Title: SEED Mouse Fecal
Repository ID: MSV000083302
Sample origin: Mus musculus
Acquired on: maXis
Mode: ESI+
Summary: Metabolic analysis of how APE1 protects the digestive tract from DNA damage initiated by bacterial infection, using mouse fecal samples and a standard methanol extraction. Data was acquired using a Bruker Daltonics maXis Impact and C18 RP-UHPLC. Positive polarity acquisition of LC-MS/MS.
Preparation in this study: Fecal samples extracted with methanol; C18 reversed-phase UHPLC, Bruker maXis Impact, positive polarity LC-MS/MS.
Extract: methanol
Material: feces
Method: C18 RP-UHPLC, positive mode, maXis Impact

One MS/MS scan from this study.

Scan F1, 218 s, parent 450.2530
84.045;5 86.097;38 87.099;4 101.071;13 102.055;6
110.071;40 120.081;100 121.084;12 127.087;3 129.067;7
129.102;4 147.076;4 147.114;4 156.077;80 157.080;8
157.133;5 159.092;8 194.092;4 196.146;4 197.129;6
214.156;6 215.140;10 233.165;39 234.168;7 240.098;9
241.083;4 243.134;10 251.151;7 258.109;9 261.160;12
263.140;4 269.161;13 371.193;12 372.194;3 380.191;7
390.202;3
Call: Ion formula probably C21H37N3NaO6+. This ion alone may not settle the call.
Annotated peaks: m/z 84.045 C4H6NO+; m/z 86.097 C5H12N+; m/z 101.071 C4H9N2O+; m/z 102.055 C4H8NO2+; m/z 110.071 C5H8N3+; m/z 120.081 C8H10N+; m/z 157.133 C8H17N2O+; m/z 159.092 C10H11N2+; m/z 233.165 C14H21N2O+; m/z 269.161 C15H22N2NaO+
